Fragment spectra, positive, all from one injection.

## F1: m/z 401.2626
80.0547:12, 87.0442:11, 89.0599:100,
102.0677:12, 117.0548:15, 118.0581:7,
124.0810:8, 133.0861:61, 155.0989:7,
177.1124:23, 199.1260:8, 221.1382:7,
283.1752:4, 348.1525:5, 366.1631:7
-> Low-mass fragments fit 133.0861 C6H13O3+, 117.0548 C5H9O3+, 89.0599 C4H9O2+, 87.0442 C4H7O2+. Often a marker: 133.0861 (polyethylene glycol unit), 89.0599 (polyethylene glycol unit); isomers are possible. No confident formula. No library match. It comes off at 5.1 min.

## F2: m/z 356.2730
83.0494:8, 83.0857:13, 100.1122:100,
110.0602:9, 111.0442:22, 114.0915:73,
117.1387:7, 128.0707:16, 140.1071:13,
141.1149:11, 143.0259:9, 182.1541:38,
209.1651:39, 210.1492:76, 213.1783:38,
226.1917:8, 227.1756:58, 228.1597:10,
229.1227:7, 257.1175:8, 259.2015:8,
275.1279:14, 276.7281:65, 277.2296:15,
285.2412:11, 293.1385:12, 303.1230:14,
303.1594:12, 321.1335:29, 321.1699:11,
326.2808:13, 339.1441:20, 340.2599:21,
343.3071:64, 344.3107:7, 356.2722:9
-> Low-mass fragments fit 128.0707 C6H10NO2+, 114.0915 C6H12NO+, 111.0442 C6H7O2+, 100.1122 C6H14N+, 83.0857 C6H11+. No confident formula. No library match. It comes off at 5.2 min.

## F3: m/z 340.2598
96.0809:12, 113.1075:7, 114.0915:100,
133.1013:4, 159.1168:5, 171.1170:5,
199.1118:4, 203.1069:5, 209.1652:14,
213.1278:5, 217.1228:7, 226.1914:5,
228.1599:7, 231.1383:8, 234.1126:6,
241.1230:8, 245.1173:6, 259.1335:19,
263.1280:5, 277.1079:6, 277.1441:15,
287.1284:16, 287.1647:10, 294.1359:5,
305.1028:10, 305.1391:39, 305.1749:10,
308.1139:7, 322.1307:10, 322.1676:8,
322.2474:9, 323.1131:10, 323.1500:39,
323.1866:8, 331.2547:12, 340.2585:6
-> Tentative composition C18H34N3O3+. This ion alone may not settle the call. Much of the strong signal is not assigned to this ion. It comes off at 5.2 min.

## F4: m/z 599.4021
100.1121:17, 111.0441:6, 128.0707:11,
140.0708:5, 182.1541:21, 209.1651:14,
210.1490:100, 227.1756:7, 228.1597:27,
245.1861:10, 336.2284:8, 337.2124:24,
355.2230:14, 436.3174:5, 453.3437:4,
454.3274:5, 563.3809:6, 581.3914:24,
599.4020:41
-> Precursor loses H2O to 581.3914. Assigned ions: 581.3914 C30H53N4O7+, 337.2124 C18H29N2O4+, 228.1597 C12H22NO3+, 210.1490 C12H20NO2+, 182.1541 C11H20NO+, 100.1121 C6H14N+. [M+H]+ of C30H54N4O8; a weak lead is O=C(O)CCCCCNC(=O)CCCCCNC(=O)CCCCCNC(=O)CCCCCNC(=O)CCCCC(=O)O or something close to it. (p = 0.52). It comes off at 5.3 min.
Structure candidates for C30H54N4O8 [M+H]+, most likely first: O=C(O)CCCCCNC(=O)CCCCCNC(=O)CCCCCNC(=O)CCCCCNC(=O)CCCCC(=O)O (0.13); other (0.87)

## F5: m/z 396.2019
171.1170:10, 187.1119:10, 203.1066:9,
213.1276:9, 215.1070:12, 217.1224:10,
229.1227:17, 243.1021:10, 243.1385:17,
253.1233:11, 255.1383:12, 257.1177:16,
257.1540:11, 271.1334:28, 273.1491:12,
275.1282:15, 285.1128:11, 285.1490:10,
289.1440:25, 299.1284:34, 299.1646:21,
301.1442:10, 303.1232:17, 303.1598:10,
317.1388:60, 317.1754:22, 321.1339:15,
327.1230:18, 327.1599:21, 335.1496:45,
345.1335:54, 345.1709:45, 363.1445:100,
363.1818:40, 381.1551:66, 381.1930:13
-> Fragments: 335.1496 C18H23O6+, 317.1388 C18H21O5+. Likely formula C20H26O7 ([M+NH4]+, ion C20H30NO7+). (p = 0.86). It comes off at 5.3 min.

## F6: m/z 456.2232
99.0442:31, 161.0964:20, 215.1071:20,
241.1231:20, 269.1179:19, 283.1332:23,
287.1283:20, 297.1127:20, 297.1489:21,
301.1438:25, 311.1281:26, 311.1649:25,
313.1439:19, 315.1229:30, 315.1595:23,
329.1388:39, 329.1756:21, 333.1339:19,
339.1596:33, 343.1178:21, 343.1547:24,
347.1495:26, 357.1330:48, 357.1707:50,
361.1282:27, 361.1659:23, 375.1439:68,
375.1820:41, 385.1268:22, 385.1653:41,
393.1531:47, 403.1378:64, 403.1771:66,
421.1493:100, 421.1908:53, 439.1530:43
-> Fragments: 403.1771 C22H27O7+, 375.1439 C20H23O7+, 357.1707 C21H25O5+. Likely formula C22H30O9 ([M+NH4]+, ion C22H34NO9+). (p = 0.94). It comes off at 5.3 min.

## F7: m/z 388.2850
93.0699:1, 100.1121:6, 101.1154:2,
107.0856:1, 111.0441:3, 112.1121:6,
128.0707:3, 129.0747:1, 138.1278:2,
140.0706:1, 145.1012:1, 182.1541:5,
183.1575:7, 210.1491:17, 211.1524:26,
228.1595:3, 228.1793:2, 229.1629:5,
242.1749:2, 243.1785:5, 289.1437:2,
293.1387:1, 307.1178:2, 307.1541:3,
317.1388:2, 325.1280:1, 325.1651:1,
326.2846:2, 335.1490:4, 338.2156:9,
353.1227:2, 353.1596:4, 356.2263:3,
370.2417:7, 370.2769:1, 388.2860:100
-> Tentative composition C24H38NO3+. The call may need more than this one scan. It comes off at 5.4 min.

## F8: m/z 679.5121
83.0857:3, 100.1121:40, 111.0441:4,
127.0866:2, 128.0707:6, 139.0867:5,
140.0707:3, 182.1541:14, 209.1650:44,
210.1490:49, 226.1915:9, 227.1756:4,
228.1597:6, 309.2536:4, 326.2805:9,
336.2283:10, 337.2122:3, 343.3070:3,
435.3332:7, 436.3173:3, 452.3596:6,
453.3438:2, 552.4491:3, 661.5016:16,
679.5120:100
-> Precursor loses H2O to 661.5016. Main product ions: 210.1490 C12H20NO2+, 209.1650 C12H21N2O+, 100.1121 C6H14N+. [M+H]+ of C36H66N6O6; a weak lead is O=C1CCCCC(=O)NCCCCCCNC(=O)CCCCC(=O)NCCCCCCNC(=O)CCCCC(=O)NCCCCCCN1 or something close to it. Likely class: Lactams. (p = 0.51). It comes off at 5.4 min.
Structure candidates for C36H66N6O6 [M+H]+, most likely first: O=C1CCCCC(=O)NCCCCCCNC(=O)CCCCC(=O)NCCCCCCNC(=O)CCCCC(=O)NCCCCCCN1 (0.35); other (0.65)

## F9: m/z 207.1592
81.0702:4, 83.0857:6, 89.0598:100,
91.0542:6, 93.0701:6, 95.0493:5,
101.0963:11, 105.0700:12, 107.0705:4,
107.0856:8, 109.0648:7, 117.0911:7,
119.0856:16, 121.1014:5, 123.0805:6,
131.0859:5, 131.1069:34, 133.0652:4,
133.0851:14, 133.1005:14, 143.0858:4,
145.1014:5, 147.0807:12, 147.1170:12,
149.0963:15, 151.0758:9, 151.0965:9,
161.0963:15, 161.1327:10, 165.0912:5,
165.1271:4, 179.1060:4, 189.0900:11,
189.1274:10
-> Assigned ions: 131.1069 C7H15O2+, 119.0856 C9H11+, 89.0598 C4H9O2+. [M+H]+ of C10H22O4; probably Triethylene glycol monobutyl ether, CCCCOCCOCCOCCO or a near isomer. (p = 0.73). It comes off at 5.4 min.
Structure candidates for C10H22O4 [M+H]+, most likely first: Triethylene glycol monobutyl ether, CCCCOCCOCCOCCO (0.18); other (0.82)

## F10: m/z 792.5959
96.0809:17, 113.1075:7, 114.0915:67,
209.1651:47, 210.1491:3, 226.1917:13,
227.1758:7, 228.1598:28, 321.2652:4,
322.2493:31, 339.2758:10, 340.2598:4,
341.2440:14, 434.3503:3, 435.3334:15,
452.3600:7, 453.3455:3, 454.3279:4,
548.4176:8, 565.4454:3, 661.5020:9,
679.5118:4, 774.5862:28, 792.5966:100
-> Precursor loses H2O to 774.5862. Low-mass fragments fit 114.0915 C6H12NO+, 113.1075 C6H13N2+, 96.0809 C6H10N+. No confident formula. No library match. It comes off at 5.4 min.

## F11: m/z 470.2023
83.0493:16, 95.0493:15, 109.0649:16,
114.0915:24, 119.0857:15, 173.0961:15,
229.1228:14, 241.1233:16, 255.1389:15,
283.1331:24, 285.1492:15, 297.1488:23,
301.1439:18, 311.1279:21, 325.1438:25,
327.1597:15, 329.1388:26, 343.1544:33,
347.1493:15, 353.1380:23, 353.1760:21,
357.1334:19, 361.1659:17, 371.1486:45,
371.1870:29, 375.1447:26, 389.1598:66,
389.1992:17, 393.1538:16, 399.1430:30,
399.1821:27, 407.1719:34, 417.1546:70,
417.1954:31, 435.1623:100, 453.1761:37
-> Precursor loses NH3 to 453.1761. Peaks explained: 417.1546 C22H25O8+, 389.1598 C21H25O7+, 371.1486 C21H23O6+. Ion formula C22H32NO10+; adduct and structure open. (p = 1.00). It comes off at 5.4 min.

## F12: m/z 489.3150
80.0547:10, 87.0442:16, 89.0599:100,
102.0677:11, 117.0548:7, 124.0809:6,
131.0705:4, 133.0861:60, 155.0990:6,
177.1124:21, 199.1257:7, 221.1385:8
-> Low-mass fragments fit 133.0861 C6H13O3+, 117.0548 C5H9O3+, 89.0599 C4H9O2+, 87.0442 C4H7O2+. Often a marker: 133.0861 (polyethylene glycol unit), 89.0599 (polyethylene glycol unit); isomers are possible. No confident formula. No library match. It comes off at 5.5 min.

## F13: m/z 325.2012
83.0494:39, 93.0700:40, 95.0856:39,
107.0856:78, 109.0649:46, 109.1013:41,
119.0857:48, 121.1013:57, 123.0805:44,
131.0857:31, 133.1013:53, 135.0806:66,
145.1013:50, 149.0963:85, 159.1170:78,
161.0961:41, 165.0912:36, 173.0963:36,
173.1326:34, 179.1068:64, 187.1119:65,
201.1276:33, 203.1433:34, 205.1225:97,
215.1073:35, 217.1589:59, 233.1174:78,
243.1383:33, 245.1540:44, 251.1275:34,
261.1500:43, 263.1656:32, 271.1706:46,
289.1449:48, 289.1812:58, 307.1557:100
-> Precursor loses 2 H2O to 289.1812, 3 H2O to 271.1706. Peaks explained: 205.1225 C13H17O2+, 159.1170 C12H15+, 149.0963 C10H13O+. Likely formula C18H28O5 ([M+H]+, ion C18H29O5+). (p = 0.84). It comes off at 5.5 min.

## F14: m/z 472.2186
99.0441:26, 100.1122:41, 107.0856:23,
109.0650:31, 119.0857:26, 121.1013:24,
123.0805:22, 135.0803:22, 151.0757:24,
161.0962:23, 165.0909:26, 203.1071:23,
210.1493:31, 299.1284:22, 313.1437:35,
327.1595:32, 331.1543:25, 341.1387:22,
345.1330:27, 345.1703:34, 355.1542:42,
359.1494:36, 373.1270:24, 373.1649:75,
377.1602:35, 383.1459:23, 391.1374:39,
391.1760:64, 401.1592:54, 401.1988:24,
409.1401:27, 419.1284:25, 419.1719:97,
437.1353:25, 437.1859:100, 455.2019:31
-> Main product ions: 419.1719 C22H27O8+, 373.1649 C21H25O6+. Ion formula C22H34NO10+; adduct and structure open. (p = 0.99). It comes off at 5.6 min.

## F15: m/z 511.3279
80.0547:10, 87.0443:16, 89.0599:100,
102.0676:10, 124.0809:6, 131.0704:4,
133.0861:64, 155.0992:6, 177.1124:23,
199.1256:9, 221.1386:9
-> Low-mass fragments fit 133.0861 C6H13O3+, 89.0599 C4H9O2+, 87.0443 C4H7O2+. Often a marker: 133.0861 (polyethylene glycol unit), 89.0599 (polyethylene glycol unit); isomers are possible. Candidate ion formulas, none certain: C28H47O8+ (score 0.39, explains 77%). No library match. It comes off at 5.6 min.

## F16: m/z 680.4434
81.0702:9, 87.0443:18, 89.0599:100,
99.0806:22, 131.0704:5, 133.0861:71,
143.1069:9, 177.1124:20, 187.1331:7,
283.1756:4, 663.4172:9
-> Assigned ions: 133.0861 C6H13O3+, 99.0806 C6H11O+, 89.0599 C4H9O2+. [M+NH4]+ of C30H62O15; a weak lead is OCCOCCOCCOCCOCCOCCOCCCCOCCOCCOCCOCCOCCOCCOCCO or something close to it. (p = 0.52). It comes off at 5.7 min.
Structure candidates for C30H62O15 [M+NH4]+, most likely first: CCOCCOCCOCCOCCOCCOCCOCCOCCOCCOCCOCCOCCOCCOCCO (0.30); OCCOCCOCCOCCOCCOCCOCCCCOCCOCCOCCOCCOCCOCCOCCO (0.17); other (0.53)

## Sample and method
Source given for the study: environmental samples
MS platform: Q Exactive
Preparation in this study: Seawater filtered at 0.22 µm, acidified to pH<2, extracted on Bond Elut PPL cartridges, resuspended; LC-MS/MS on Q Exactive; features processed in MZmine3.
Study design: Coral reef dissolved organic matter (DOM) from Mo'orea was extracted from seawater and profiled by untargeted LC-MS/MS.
Material: seawater DOM (PPL extract)
Method: Q Exactive LC-MS/MS, PPL extract
Setting: coral reef, Mo'orea
Data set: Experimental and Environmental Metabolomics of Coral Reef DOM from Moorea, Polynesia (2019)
